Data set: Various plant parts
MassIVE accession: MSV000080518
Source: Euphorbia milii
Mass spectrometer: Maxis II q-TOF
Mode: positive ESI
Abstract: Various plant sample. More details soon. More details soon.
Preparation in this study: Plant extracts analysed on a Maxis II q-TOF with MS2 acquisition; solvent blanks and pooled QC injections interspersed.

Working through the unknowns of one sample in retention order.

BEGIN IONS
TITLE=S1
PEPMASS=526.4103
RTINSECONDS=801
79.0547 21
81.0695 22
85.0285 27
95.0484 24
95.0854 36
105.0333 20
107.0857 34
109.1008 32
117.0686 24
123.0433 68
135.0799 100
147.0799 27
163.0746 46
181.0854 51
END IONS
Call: Fragments with one fitting formula: 79.0547 C6H7+. No confident formula. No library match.

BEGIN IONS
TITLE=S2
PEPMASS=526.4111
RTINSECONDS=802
79.0542 19 C6H7+
81.0694 19 C6H9+
85.0281 28 C4H5O2+
95.0491 22 C6H7O+
95.0847 36 C7H11+
107.0847 29 C8H11+
109.1001 22 C8H13+
117.0691 25 C9H9+
123.0431 56 C7H7O2+
135.0800 100 C9H11O+
147.0809 27 C10H11O+
163.0741 51 C10H11O2+
181.0857 40 C10H13O3+
399.3267 18 C27H43O2+
END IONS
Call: Ion formula probably C30H56NO6+. This ion alone may not settle the call.

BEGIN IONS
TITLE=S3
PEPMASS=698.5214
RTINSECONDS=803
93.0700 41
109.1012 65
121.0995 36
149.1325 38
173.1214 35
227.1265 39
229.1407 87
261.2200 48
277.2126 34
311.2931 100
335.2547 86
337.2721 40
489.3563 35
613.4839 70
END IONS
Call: No confident formula. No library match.

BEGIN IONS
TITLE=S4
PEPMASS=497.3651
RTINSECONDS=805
95.0846 16
109.0991 15
119.0860 15 C9H11+
123.0787 19
147.0801 32 C10H11O+
153.1248 25 C8H18NaO+
165.0877 20 C8H14NaO2+
183.1027 23 C10H15O3+
419.3293 20
437.3394 74
438.3426 17
461.3593 24
462.3673 17
497.3629 100 precursor
END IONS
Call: Ion formula probably C30H50NaO4+. This ion alone may not settle the call.

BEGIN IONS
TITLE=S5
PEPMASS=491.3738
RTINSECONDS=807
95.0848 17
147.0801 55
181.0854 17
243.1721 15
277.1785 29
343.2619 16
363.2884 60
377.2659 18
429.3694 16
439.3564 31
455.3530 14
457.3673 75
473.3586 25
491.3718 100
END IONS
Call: Losses from the precursor: H2O to 473.3586, 2 H2O to 455.3530. Ranked ion formulas (unconfirmed): C30H51O5+ 0.68. Assuming C30H51O5+: peaks explained: 473.3586 C30H49O4+, 455.3530 C30H47O3+, 429.3694 C29H49O2+, 377.2659 C23H37O4+, 363.2884 C23H39O3+, 343.2619 C23H35O2+, 277.1785 C17H25O3+, 243.1721 C17H23O+, 181.0854 C10H13O3+, 147.0801 C10H11O+, 95.0848 C7H11+. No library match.

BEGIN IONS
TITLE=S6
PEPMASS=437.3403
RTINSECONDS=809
95.0835 2 C7H11+
124.0387 6
137.1330 2 C10H17+
161.0956 2 C11H13O+
191.1801 2 C14H23+
194.0809 10
195.0815 2
212.0901 3
217.1210 9 C14H17O2+
217.1939 2 C16H25+
219.1719 2 C15H23O+
353.2820 7 C25H37O+ loss of C5H8O
419.3302 6 C30H43O+ loss of H2O
437.3413 100 precursor
END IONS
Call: Ion formula C30H45O2+; adduct and structure open. A better scan would help confirm this.

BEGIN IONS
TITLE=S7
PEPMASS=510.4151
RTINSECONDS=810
95.0838 8 C7H11+
119.0853 26 C9H11+
145.1003 8 C11H13+
147.0801 92 C10H11O+
149.0951 12 C10H13O+
159.1160 7 C12H15+
165.0911 25 C10H13O2+
215.1774 6 C16H23+
343.2629 6
395.3686 6 C29H47+
413.3763 25 C29H49O+ loss of CH7NO4
414.3777 6
441.3726 100
442.3751 21
END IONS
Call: Ion formula probably C30H56NO5+. This ion alone may not settle the call.

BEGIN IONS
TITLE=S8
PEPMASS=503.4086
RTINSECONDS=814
197.1893 10 C13H25O+
201.1636 8 C15H21+
203.1792 13 C15H23+
237.2228 4
253.2159 36 C16H29O2+
407.3678 10 C30H47+ loss of C2H8O4
425.3780 100 C30H49O+ loss of C2H6O3
426.3795 22
427.3569 6 C29H47O2+ loss of C3H8O2
443.3875 49 C30H51O2+ loss of C2H4O2
444.3917 10
485.3990 4 C32H53O3+ loss of H2O
487.3777 11 C31H51O4+ loss of CH4
503.4107 27 precursor
END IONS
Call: Ion formula probably C32H55O4+.

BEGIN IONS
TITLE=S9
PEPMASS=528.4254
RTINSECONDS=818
81.0696 4
83.0850 3
95.0852 7 C7H11+
97.1005 6 C7H13+
109.1003 6 C8H13+
111.1163 5 C8H15+
123.1164 6 C9H15+
137.1314 5 C10H17+
155.0696 4 C8H11O3+
165.0907 14 C10H13O2+
183.1016 100 C10H15O3+
184.1037 6
277.2888 23 C20H37+
459.3832 12
END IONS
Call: Ion formula probably C30H58NO6+. This ion alone may not settle the call.

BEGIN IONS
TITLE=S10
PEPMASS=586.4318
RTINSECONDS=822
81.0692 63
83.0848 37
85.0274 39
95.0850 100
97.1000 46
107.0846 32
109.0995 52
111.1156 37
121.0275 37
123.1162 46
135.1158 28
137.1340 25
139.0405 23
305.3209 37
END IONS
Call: Fragments with one fitting formula: 137.1340 C10H17+, 111.1156 C8H15+, 97.1000 C7H13+, 83.0848 C6H11+. Ranked ion formulas (unconfirmed): C32H60NO8+ 0.47. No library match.

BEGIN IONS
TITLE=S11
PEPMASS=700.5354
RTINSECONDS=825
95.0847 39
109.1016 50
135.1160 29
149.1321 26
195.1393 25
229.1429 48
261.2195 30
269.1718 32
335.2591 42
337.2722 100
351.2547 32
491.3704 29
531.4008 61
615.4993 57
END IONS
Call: Fragments with one fitting formula: 109.1016 C8H13+. No confident formula. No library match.

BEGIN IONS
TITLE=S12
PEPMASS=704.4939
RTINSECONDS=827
83.0854 6 C6H11+
95.0846 9 C7H11+
97.0637 7 C6H9O+
109.1008 9 C8H13+
163.1110 8 C11H15O+
199.1341 8 C11H19O3+
229.1416 17 C12H21O4+
239.2345 8 C16H31O+
267.1578 9 C15H23O4+
313.2714 100 C19H37O3+
314.2754 13
439.3557 7
467.3714 36 C28H51O5+
704.4886 19 precursor
END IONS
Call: Ion formula probably C37H70NO11+.

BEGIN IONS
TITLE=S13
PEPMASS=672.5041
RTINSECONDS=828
81.0691 11 C6H9+
95.0857 13 C7H11+
107.0831 10
109.1011 10 C8H13+
119.0840 12 C9H11+
135.0787 16 C9H11O+
227.1235 12
267.1579 10 C15H23O4+
273.1819 21 C18H25O2+
313.2719 100 C19H37O3+
314.2772 10
347.2186 11 C21H31O4+
467.3730 38 C28H51O5+
507.4067 11 C31H55O5+
END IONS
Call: C37H70NO9+; most likely C37H66O9 as [M+NH4]+. No structure assigned.

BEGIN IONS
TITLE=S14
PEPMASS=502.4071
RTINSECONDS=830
109.1006 4
155.1072 7 C9H15O2+
173.1178 5 C9H17O3+
229.1431 100 C12H21O4+
230.1470 8
313.2736 76 C19H37O3+
314.2773 10
425.3403 3
467.3726 57 C28H51O5+ loss of H2O + NH3
468.3747 12
485.3637 19
486.3671 4
502.4075 7 precursor
END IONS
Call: Ion formula probably C28H56NO6+.

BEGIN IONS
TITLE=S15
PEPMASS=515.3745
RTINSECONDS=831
121.1018 8
175.1477 14 C13H19+
241.1426 82 C13H21O4+
242.1474 22
313.2720 27 C19H37O3+
314.2748 10
421.3454 47 C30H45O+ loss of C2H6O4
422.3511 9
437.3392 12 C30H45O2+ loss of C2H6O3
479.3705 24
480.3765 22
481.3657 27
499.3755 17
515.3715 100 precursor
END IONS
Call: Ion formula probably C32H51O5+. A better scan would help confirm this.

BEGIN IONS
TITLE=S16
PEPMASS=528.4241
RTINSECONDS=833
81.0700 8 C6H9+
95.0840 13 C7H11+
97.0278 7 C5H5O2+
109.1007 9 C8H13+
123.0796 18 C8H11O+
123.1160 9 C9H15+
137.0595 10 C8H9O2+
151.1116 47 C10H15O+
155.0695 100 C8H11O3+
183.1019 15 C10H15O3+
255.1599 9 C14H23O4+
305.3198 19 C22H41+
459.3831 11
493.3812 8
END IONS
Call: C30H58NO6+; most likely C30H54O6 as [M+NH4]+. No structure assigned. A better scan would help confirm this.

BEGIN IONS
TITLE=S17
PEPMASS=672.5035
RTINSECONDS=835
95.0843 12 C7H11+
109.1001 13 C8H13+
119.0852 17 C9H11+
227.1278 19 C12H19O4+
229.1427 13 C12H21O4+
239.2352 11 C16H31O+
273.1841 30 C18H25O2+
313.2725 100 C19H37O3+
314.2782 11
347.2210 15 C21H31O4+
467.3741 39 C28H51O5+
507.4042 39 C31H55O5+
587.4669 9
603.4626 10
END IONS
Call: C37H70NO9+; most likely C37H66O9 as [M+NH4]+. No structure assigned.

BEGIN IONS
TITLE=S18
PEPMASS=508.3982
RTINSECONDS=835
91.0541 5 C7H7+
95.0489 7 C6H7O+
107.0490 6 C7H7O+
119.0848 12 C9H11+
123.0432 16 C7H7O2+
135.0800 14 C9H11O+
147.0801 100 C10H11O+
148.0838 6
163.0750 56 C10H11O2+
164.0774 4
181.0850 3
277.2887 4 C20H37+
457.3668 28
458.3715 5
END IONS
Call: C30H54NO5+; most likely C30H50O5 as [M+NH4]+. No structure assigned.

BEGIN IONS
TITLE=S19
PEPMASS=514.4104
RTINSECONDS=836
121.1003 6
139.1114 5 C9H15O+
167.1064 5 C10H15O2+
241.1431 100 C13H21O4+
242.1462 9
313.2729 40 C19H37O3+
314.2776 5
479.3733 57 C29H51O5+ loss of H2O + NH3
480.3751 12
497.3777 4 C29H53O6+ loss of NH3
514.4039 2 precursor
END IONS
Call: Ion formula probably C29H56NO6+.

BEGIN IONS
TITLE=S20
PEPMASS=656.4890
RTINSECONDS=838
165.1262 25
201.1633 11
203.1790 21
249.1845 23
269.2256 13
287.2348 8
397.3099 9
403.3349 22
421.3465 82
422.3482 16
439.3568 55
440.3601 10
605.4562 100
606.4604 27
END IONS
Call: Ranked ion formulas (unconfirmed): C40H66NO6+ 0.18. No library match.

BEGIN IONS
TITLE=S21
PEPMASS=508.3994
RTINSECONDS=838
95.0847 4
107.0482 6 C7H7O+
109.1000 4 C8H13+
135.0801 38 C9H11O+
147.0798 20 C10H11O+
163.0754 100 C10H11O2+
164.0782 6
165.0892 5 C10H13O2+
181.0859 13 C10H13O3+
277.2877 19 C20H37+
401.3401 4 C27H45O2+
439.3569 4
457.3679 33
458.3717 5
END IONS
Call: C30H54NO5+; most likely C30H50O5 as [M+NH4]+. No structure assigned.

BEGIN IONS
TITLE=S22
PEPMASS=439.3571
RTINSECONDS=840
95.0846 6 C7H11+
109.1003 6 C8H13+
123.0793 18 C8H11O+
149.0957 5 C10H13O+
149.1321 8
189.1636 17 C14H21+
207.1741 68 C14H23O+
208.1772 6
219.1732 5 C15H23O+
221.1892 5 C15H25O+
235.1692 12 C15H23O2+
421.3439 14 C30H45O+ loss of H2O
422.3441 4
439.3575 100 precursor
END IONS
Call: Ion formula C30H47O2+; adduct and structure open. A better scan would help confirm this.

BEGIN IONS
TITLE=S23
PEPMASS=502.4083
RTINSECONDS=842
109.1033 6
155.1062 5 C9H15O2+
173.1165 4 C9H17O3+
229.1425 78 C12H21O4+
230.1446 4
313.2736 62 C19H37O3+
314.2732 9
423.3612 2
467.3730 100 C28H51O5+ loss of H2O + NH3
468.3745 17
470.3590 3
485.3654 5
502.4033 7 precursor
END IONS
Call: Ion formula probably C28H56NO6+.

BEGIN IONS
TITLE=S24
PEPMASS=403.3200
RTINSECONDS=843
107.0480 25 C7H7O+
123.0795 33 C8H11O+
149.0956 19 C10H13O+
205.1934 22 C15H25+
217.1955 18 C16H25+
245.1867 36 C17H25O+
289.2153 24 C19H29O2+
295.3002 29 C20H39O+
307.2276 45 C19H31O3+ loss of C7H12
357.3180 29 C25H41O+ loss of CH2O2
369.3341 46
375.3254 23 C25H43O2+ loss of CO
385.3104 45 C26H41O2+ loss of H2O
403.3186 100 precursor
END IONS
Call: Ion formula probably C26H43O3+.

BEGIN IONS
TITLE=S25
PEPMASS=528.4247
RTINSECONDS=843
85.0279 8 C4H5O2+
95.0846 9 C7H11+
97.0278 8 C5H5O2+
109.1003 5 C8H13+
151.1109 10 C10H15O+
153.1261 10 C10H17O+
181.1216 8 C11H17O2+
255.1587 100 C14H23O4+
256.1620 7
313.2735 50 C19H37O3+
314.2755 6
443.3843 6
493.3885 95 C30H53O5+ loss of H2O + NH3
494.3943 19
END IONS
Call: Ion formula probably C30H58NO6+.

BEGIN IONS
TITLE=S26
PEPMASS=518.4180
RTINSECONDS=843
123.1159 5 C9H15+
147.1166 6 C11H15+
191.1775 5 C14H23+
233.1878 6 C16H25O+
261.1829 6 C17H25O2+
377.2657 18 C23H37O4+
423.3601 15 C30H47O+ loss of C2H9NO3
431.3146 8 C27H43O4+ loss of C5H13N
440.3552 5 C29H46NO2+ loss of C3H10O2
441.3717 44 C30H49O2+ loss of C2H7NO2
442.3770 6
483.3789 12 C32H51O3+ loss of H2O + NH3
501.3950 100 C32H53O4+ loss of NH3
502.3980 18
END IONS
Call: Ion formula probably C32H56NO4+. A better scan would help confirm this.

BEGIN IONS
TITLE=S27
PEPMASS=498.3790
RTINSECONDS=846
81.0329 7 C5H5O+
81.0715 8 C6H9+
95.0855 45 C7H11+
123.0803 100 C8H11O+
124.0860 7
139.1108 18 C9H15O+
141.0902 88 C8H13O2+
151.1109 17 C10H15O+
169.1208 11 C10H17O2+
189.1630 10 C14H21+
207.1740 36 C14H23O+
421.3476 11 C23H49O6+ loss of C5H3N
481.3588 12
498.3840 20
END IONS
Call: Ion formula probably C28H52NO6+.

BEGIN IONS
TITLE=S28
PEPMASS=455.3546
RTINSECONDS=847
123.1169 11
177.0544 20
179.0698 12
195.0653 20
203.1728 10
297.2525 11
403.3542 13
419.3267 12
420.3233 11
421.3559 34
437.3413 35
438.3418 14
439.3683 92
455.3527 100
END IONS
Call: Ion formula C30H47O3+; adduct and structure open. A better scan would help confirm this.

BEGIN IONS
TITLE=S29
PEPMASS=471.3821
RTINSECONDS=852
95.0849 9 C7H11+
109.1007 8 C8H13+
147.1168 8 C11H15+
173.1318 11 C13H17+
189.1262 10 C13H17O+
191.1421 23 C13H19O+
219.2104 20 C16H27+
393.3510 22 C29H45+ loss of C2H6O3
411.3617 51 C29H47O+ loss of C2H4O2
412.3624 11
453.3398 10
453.3443 10
453.3631 10
471.3831 100 precursor
END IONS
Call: Ion formula probably C31H51O3+.
